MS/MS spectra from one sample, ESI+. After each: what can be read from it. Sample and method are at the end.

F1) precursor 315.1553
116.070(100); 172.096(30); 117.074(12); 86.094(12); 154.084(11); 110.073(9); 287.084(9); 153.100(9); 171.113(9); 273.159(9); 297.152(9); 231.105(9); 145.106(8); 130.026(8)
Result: Tentative composition C14H23N2O6+. (p = 0.58). Elutes at 2.4 min.
Fragment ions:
  116.070 C5H10NO2+
  171.113 C8H15N2O2+
  172.096 C8H14NO3+

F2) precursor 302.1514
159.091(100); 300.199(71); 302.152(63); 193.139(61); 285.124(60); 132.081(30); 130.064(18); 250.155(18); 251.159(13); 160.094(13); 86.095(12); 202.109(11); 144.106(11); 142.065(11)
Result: Tentatively trp-pro, NC(Cc1c[nH]c2ccccc12)C(=O)N1CCCC1C(=O)O or a related isomer (C16H19N3O3, [M+H]+). (p = 0.51). Elutes at 2.4 min.
Fragment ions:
  130.064 C9H8N+
  132.081 C9H10N+
  142.065 C10H8N+
  159.091 C10H11N2+
  285.124 C16H17N2O3+
  302.152 precursor
Structure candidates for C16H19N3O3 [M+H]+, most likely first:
  trp-pro, NC(Cc1c[nH]c2ccccc12)C(=O)N1CCCC1C(=O)O 0.51
  something else 0.49

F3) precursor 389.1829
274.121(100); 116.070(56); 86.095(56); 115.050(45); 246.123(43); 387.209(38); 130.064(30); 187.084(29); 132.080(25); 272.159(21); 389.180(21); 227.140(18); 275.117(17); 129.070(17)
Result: Ion C19H25N4O5+, likely [M+H]+ of C19H24N4O5; structure open. This scan alone may not settle the call. (p = 0.78). Elutes at 2.6 min.
Fragment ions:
  86.095 C5H12N+
  115.050 C4H7N2O2+
  129.070 C10H9+
  130.064 C9H8N+
  132.080 C9H10N+
  227.140 C11H19N2O3+
  246.123 C13H16N3O2+
  275.117 C18H15N2O+
  389.180 precursor
Structure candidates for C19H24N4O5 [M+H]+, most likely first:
  NC(CO)C(=O)NC(Cc1c[nH]c2ccccc12)C(=O)N1CCCC1C(=O)O 0.25
  NC(Cc1c[nH]c2ccccc12)C(=O)NC(CO)C(=O)N1CCCC1C(=O)O 0.03
  something else 0.72

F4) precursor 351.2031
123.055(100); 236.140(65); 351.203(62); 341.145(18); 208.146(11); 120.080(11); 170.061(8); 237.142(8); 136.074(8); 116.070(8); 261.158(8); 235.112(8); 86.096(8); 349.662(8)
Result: Tentative composition C17H27N4O4+. (p = 0.54). Elutes at 2.4 min.
Fragment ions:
  86.096 C5H12N+
  116.070 C5H10NO2+
  123.055 C6H7N2O+
  170.061 C11H8NO+
  208.146 C11H18N3O+
  236.140 C12H18N3O2+
  261.158 C10H21N4O4+
  351.203 precursor

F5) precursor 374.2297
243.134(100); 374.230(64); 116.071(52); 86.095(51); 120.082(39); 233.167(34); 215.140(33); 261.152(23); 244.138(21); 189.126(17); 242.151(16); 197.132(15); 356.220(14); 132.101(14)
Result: Tentative composition C17H32N3O6+. (p = 0.83). Elutes at 2.7 min.
Fragment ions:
  116.071 C5H10NO2+
  120.082 C8H10N+
  132.101 C6H14NO2+
  197.132 C15H17+
  215.140 C10H19N2O3+
  233.167 C14H21N2O+
  242.151 C11H20N3O3+
  243.134 C11H19N2O4+
  356.220 C17H30N3O5+
  374.230 precursor
Structure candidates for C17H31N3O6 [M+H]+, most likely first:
  Glu-Ile-Leu, CCC(C)C(NC(=O)C(N)CCC(=O)O)C(=O)NC(CC(C)C)C(=O)O 0.07
  Glu-Leu-Ile, CCC(C)C(NC(=O)C(CC(C)C)NC(=O)C(N)CCC(=O)O)C(=O)O 0.06
  something else 0.87

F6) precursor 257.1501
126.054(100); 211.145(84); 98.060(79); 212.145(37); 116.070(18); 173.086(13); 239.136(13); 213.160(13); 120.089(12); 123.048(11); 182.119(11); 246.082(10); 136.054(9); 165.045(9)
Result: Ion C12H21N2O4+, likely [M+H]+ of C12H20N2O4; structure open. (p = 0.86). Elutes at 2.5 min.
Fragment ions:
  98.060 C5H8NO+
  116.070 C5H10NO2+
  126.054 C6H8NO2+
  182.119 C10H16NO2+
  211.145 C11H19N2O2+
  213.160 C11H21N2O2+

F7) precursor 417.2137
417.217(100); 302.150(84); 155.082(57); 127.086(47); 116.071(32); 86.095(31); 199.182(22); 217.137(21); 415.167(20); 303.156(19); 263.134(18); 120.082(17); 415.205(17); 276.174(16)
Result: Tentative composition C21H29N4O5+. (p = 0.58). Elutes at 2.7 min.
Fragment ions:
  116.071 C5H10NO2+
  120.082 C8H10N+
  127.086 C6H11N2O+
  155.082 C7H11N2O2+
  199.182 C11H23N2O+
  263.134 C9H19N4O5+
  302.150 C16H20N3O3+
  417.217 precursor
Structure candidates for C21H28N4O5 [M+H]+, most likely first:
  NC(Cc1ccccc1)C(=O)N1CCCC1C(=O)NCC(=O)N1CCCC1C(=O)O 0.09
  NCC(=O)N1CCCC1C(=O)NC(Cc1ccccc1)C(=O)N1CCCC1C(=O)O (in silico) 0.05
  CC=C(NC(=O)C(C)N)C(=O)NC(Cc1ccccc1)C(=O)N1CCCC1C(=O)O (in silico) 0.03
  something else 0.83

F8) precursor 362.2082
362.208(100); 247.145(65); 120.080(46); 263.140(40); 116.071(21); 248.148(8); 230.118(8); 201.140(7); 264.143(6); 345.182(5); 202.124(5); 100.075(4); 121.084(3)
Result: Tentatively Val-Phe-Pro, CC(C)C(N)C(=O)NC(Cc1ccccc1)C(=O)N1CCCC1C(=O)O or a related isomer (C19H27N3O4, [M+H]+). Likely class: Carboxylic acids and derivatives. (p = 0.52). Elutes at 2.6 min.
Fragment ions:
  100.075 C5H10NO+
  116.071 C5H10NO2+
  120.080 C8H10N+
  201.140 C13H17N2+
  202.124 C13H16NO+
  230.118 C14H16NO2+
  247.145 C14H19N2O2+
  263.140 C14H19N2O3+
  345.182 C19H25N2O4+
  362.208 precursor

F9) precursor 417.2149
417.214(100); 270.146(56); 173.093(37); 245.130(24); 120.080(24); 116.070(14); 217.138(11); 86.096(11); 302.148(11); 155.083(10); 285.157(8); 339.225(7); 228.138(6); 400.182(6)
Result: [M+H]+ of C21H28N4O5; probably NC(Cc1ccccc1)C(=O)N1CCCC1C(=O)NCC(=O)N1CCCC1C(=O)O or a near isomer. (p = 0.70). Elutes at 2.4 min.
Fragment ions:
  86.096 C5H12N+
  116.070 C5H10NO2+
  120.080 C8H10N+
  155.083 C7H11N2O2+
  173.093 C7H13N2O3+
  228.138 C15H18NO+
  245.130 C14H17N2O2+
  270.146 C12H20N3O4+
  285.157 C12H21N4O4+
  417.214 precursor
Structure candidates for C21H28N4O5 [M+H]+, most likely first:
  NC(Cc1ccccc1)C(=O)N1CCCC1C(=O)NCC(=O)N1CCCC1C(=O)O 0.70
  something else 0.30

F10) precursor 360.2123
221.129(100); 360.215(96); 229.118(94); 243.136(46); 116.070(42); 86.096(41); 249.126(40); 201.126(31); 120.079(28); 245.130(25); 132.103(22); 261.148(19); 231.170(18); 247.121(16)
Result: Ion C16H30N3O6+, likely [M+H]+ of C16H29N3O6; structure open. This scan alone may not settle the call. (p = 0.86). Elutes at 2.4 min.
Fragment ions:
  86.096 C5H12N+
  116.070 C5H10NO2+
  132.103 C6H14NO2+
  201.126 C14H17O+
  229.118 C10H17N2O4+
  231.170 C11H23N2O3+
  243.136 C11H19N2O4+
  245.130 C14H17N2O2+
  249.126 C13H17N2O3+
  360.215 precursor

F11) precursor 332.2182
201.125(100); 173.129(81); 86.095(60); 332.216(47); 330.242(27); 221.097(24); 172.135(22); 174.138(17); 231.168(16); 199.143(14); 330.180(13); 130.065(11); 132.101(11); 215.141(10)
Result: Tentative composition C15H30N3O5+. (p = 0.58). Elutes at 2.6 min.
Fragment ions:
  130.065 C9H8N+
  172.135 C9H18NO2+
  173.129 C8H17N2O2+
  201.125 C9H17N2O3+
  215.141 C10H19N2O3+
  332.216 precursor
Structure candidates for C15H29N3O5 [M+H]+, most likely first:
  Ser-Ile-Ile, CCC(C)C(NC(=O)C(NC(=O)C(N)CO)C(C)CC)C(=O)O 0.14
  Ser-Ile-Leu, CCC(C)C(NC(=O)C(N)CO)C(=O)NC(CC(C)C)C(=O)O 0.09
  Ser-Leu-Ile, CCC(C)C(NC(=O)C(CC(C)C)NC(=O)C(N)CO)C(=O)O 0.09
  Ser-Leu-Leu, CC(C)CC(NC(=O)C(CC(C)C)NC(=O)C(N)CO)C(=O)O 0.09
  Thr-Val-Leu, CC(C)CC(NC(=O)C(NC(=O)C(N)C(C)O)C(C)C)C(=O)O 0.07
  something else 0.52

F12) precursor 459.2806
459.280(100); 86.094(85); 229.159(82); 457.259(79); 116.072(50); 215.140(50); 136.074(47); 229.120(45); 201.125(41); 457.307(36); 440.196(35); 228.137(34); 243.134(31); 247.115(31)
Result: Tentative composition C21H39N4O7+. This scan alone may not settle the call. (p = 0.81). Elutes at 2.7 min.
Fragment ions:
  116.072 C5H10NO2+
  201.125 C9H17N2O3+
  215.140 C10H19N2O3+
  229.120 C10H17N2O4+
  229.159 C16H21O+
  243.134 C11H19N2O4+
  459.280 precursor

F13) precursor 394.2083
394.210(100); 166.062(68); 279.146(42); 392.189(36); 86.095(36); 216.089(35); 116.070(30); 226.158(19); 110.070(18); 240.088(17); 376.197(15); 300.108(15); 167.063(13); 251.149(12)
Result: Ion C18H28N5O5+, likely [M+H]+ of C18H27N5O5; structure open. This scan alone may not settle the call. (p = 0.70). Elutes at 2.4 min.
Fragment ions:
  116.070 C5H10NO2+
  166.062 C7H8N3O2+
  240.088 C11H14NO5+
  251.149 C12H19N4O2+
  279.146 C13H19N4O3+
  376.197 C18H26N5O4+
  394.210 precursor

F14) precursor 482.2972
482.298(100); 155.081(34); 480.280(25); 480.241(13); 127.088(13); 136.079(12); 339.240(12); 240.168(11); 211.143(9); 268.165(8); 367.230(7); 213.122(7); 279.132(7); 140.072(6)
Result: Ion C23H40N5O6+, likely [M+H]+ of C23H39N5O6; structure open. This scan alone may not settle the call. (p = 0.92). Elutes at 2.5 min.
Fragment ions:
  127.088 C6H11N2O+
  140.072 C7H10NO2+
  155.081 C7H11N2O2+
  240.168 C7H22N5O4+
  268.165 C13H22N3O3+
  279.132 C9H19N4O6+
  339.240 C17H31N4O3+
  482.298 precursor

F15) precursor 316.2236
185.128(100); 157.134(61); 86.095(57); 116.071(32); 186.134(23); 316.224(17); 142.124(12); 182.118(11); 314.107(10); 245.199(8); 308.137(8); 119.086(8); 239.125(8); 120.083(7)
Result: Ion C15H30N3O4+, likely [M+H]+ of C15H29N3O4; structure open. This scan alone may not settle the call. (p = 0.74). Elutes at 2.5 min.
Fragment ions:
  116.071 C5H10NO2+
  119.086 C9H11+
  142.124 C8H16NO+
  157.134 C8H17N2O+
  182.118 C10H16NO2+
  185.128 C9H17N2O2+
  316.224 precursor
Structure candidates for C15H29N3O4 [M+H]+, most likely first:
  Leu-Ala-Leu, CC(C)CC(N)C(=O)NC(C)C(=O)NC(CC(C)C)C(=O)O 0.11
  Ala-Ile-Ile, CCC(C)C(NC(=O)C(NC(=O)C(C)N)C(C)CC)C(=O)O 0.05
  Ala-Leu-Leu, CC(C)CC(NC(=O)C(CC(C)C)NC(=O)C(C)N)C(=O)O 0.04
  Ala-Ile-Leu, CCC(C)C(NC(=O)C(C)N)C(=O)NC(CC(C)C)C(=O)O 0.03
  Ala-Leu-Ile, CCC(C)C(NC(=O)C(CC(C)C)NC(=O)C(C)N)C(=O)O 0.03
  something else 0.74

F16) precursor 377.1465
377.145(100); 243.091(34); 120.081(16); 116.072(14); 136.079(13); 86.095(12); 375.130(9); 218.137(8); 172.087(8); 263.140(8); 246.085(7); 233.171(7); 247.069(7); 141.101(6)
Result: [M+H]+ of C17H20N4O6; best candidate, uncertain: Riboflavin, Cc1cc2nc3c(=O)[nH]c(=O)nc-3n(CC(O)C(O)C(O)CO)c2cc1C. Elutes at 2.4 min.

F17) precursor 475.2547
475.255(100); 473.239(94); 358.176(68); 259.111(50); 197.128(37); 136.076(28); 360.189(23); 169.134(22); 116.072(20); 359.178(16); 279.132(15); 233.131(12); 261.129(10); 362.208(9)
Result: Ion C24H35N4O6+, likely [M+H]+ of C24H34N4O6; structure open. (p = 0.94). Elutes at 2.5 min.
Fragment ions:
  116.072 C5H10NO2+
  136.076 C8H10NO+
  169.134 C9H17N2O+
  197.128 C10H17N2O2+
  233.131 C13H17N2O2+
  261.129 C19H17O+
  358.176 C19H24N3O4+
  362.208 C19H28N3O4+
  475.255 precursor
Structure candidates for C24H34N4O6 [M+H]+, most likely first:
  CC(C)C(N)C(=O)N1CCCC1C(=O)NC(Cc1ccc(O)cc1)C(=O)N1CCCC1C(=O)O (in silico) 0.08
  CC(C)C(NC(=O)C1CCCN1C(=O)C(N)Cc1ccc(O)cc1)C(=O)N1CCCC1C(=O)O (in silico) 0.04
  CC(C)C(NC(=O)C1CCCN1)C(=O)NC(Cc1ccc(O)cc1)C(=O)N1CCCC1C(=O)O (in silico) 0.03
  something else 0.85

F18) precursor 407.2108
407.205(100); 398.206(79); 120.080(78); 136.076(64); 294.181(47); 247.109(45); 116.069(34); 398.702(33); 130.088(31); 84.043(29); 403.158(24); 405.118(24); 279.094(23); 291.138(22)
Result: Fragments with one fitting formula: 130.088 C6H12NO2+. Formula: undetermined. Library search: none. Elutes at 2.5 min.

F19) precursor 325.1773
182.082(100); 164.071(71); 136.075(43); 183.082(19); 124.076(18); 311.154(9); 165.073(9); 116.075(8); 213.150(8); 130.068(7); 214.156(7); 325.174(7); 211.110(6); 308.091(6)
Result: Tentative composition C16H25N2O5+. Another ion of the same compound would help confirm this. (p = 0.70). Elutes at 2.7 min.
Fragment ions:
  124.076 C7H10NO+
  136.075 C8H10NO+
  164.071 C9H10NO2+
  182.082 C9H12NO3+
  213.150 C12H21O3+
  325.174 precursor

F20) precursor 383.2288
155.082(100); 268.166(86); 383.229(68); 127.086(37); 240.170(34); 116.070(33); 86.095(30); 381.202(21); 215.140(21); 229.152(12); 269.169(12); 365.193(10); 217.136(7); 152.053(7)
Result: Ion C18H31N4O5+, likely [M+H]+ of C18H30N4O5; structure open. (p = 0.80). Elutes at 2.6 min.
Fragment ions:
  116.070 C5H10NO2+
  127.086 C6H11N2O+
  155.082 C7H11N2O2+
  215.140 C10H19N2O3+
  240.170 C12H22N3O2+
  268.166 C13H22N3O3+
  383.229 precursor

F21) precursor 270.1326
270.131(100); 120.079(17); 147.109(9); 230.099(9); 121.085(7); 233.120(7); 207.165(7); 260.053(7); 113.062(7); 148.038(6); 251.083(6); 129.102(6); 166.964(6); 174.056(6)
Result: Tentative composition C11H21NNaO5+. Another ion of the same compound would help confirm this. Elutes at 2.6 min.

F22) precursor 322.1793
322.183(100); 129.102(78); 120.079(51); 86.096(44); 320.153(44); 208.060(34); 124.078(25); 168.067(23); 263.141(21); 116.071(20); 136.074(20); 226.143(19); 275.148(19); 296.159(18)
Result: Fragments with one fitting formula: 116.071 C5H10NO2+, 86.096 C5H12N+. Possible markers: 86.096 (leucine or isoleucine immonium). Formula: undetermined. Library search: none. Elutes at 2.5 min.

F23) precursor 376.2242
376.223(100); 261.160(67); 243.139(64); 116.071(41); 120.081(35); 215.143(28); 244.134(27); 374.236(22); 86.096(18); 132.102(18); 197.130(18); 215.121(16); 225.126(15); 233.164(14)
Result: Tentative composition C20H30N3O4+. (p = 0.59). Elutes at 2.7 min.
Fragment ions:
  86.096 C5H12N+
  116.071 C5H10NO2+
  120.081 C8H10N+
  132.102 C6H14NO2+
  197.130 C10H17N2O2+
  215.143 C15H19O+
  225.126 C11H17N2O3+
  233.164 C14H21N2O+
  243.139 C16H19O2+
  244.134 C15H18NO2+
  261.160 C15H21N2O2+
  376.223 precursor
Structure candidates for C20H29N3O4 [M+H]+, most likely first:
  Leu-Phe-Pro, CC(C)CC(N)C(=O)NC(Cc1ccccc1)C(=O)N1CCCC1C(=O)O 0.20
  Ile-Phe-Pro, CCC(C)C(N)C(=O)NC(Cc1ccccc1)C(=O)N1CCCC1C(=O)O 0.17
  Phe-Leu-Pro, CC(C)CC(NC(=O)C(N)Cc1ccccc1)C(=O)N1CCCC1C(=O)O 0.08
  Phe-Ile-Pro, CCC(C)C(NC(=O)C(N)Cc1ccccc1)C(=O)N1CCCC1C(=O)O 0.06
  something else 0.49

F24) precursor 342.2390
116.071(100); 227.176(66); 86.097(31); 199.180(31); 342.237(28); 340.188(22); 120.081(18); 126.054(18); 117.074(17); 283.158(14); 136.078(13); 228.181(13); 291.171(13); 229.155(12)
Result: Ion C17H32N3O4+, likely [M+H]+ of C17H31N3O4; structure open. (p = 0.83). Elutes at 2.5 min.
Fragment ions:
  86.097 C5H12N+
  116.071 C5H10NO2+
  120.081 C8H10N+
  126.054 C6H8NO2+
  199.180 C11H23N2O+
  227.176 C12H23N2O2+
  229.155 C11H21N2O3+
  342.237 precursor
Structure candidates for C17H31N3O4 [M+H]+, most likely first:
  Ile-Ile-Pro, CCC(C)C(N)C(=O)NC(C(=O)N1CCCC1C(=O)O)C(C)CC 0.20
  Leu-Ile-Pro, CCC(C)C(NC(=O)C(N)CC(C)C)C(=O)N1CCCC1C(=O)O 0.15
  Ile-Leu-Pro, CCC(C)C(N)C(=O)NC(CC(C)C)C(=O)N1CCCC1C(=O)O 0.12
  Leu-Leu-Pro, CC(C)CC(N)C(=O)NC(CC(C)C)C(=O)N1CCCC1C(=O)O 0.11
  something else 0.42

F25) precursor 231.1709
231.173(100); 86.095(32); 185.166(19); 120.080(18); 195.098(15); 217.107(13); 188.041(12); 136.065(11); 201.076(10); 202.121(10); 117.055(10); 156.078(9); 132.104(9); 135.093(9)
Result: Ion C11H23N2O3+, likely [M+H]+ of C11H22N2O3; structure open. Elutes at 2.6 min.

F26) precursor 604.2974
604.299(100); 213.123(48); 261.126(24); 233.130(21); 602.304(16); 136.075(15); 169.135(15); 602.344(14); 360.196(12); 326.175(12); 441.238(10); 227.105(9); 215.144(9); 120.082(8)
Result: Fragments with one fitting formula: 169.135 C9H17N2O+, 120.082 C8H10N+. Possible markers: 120.082 (phenylalanine immonium). Formula: undetermined. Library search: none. Elutes at 2.8 min.

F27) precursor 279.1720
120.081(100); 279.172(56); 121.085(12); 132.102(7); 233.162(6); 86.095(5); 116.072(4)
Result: Ion C15H23N2O3+, likely [M+H]+ of C15H22N2O3; structure open. Likely class: Carboxylic acids and derivatives. This scan alone may not settle the call. (p = 0.78). Elutes at 2.4 min.
Fragment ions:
  120.081 C8H10N+
  132.102 C6H14NO2+
  279.172 precursor

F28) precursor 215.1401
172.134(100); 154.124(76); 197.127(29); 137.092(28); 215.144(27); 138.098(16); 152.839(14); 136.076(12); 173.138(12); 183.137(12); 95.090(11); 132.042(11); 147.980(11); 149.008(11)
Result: Ion C10H19N2O3+, likely [M+H]+ of C10H18N2O3; structure open. (p = 0.87). Elutes at 2.6 min.
Fragment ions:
  136.076 C8H10NO+
  137.092 C4H13N2O3+
  154.124 C9H16NO+
  172.134 C9H18NO2+
Structure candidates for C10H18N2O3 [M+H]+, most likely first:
  Dethiobiotin, CC1NC(=O)NC1CCCCCC(=O)O 0.18
  something else 0.82

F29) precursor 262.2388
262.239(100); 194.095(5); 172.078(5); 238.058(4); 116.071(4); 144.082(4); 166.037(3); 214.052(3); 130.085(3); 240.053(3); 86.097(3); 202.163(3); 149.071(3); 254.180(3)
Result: Tentative composition C14H32NO3+. This scan alone may not settle the call. Elutes at 2.6 min.

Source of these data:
Source: Mus musculus
Acquired on: maXis
Preparation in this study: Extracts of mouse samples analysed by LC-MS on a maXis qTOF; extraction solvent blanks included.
This injection: genotype: Cd8a knockout; model: MUP-uPA
Title: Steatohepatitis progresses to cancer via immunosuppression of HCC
Tags: HCC, NAFLD, NASH
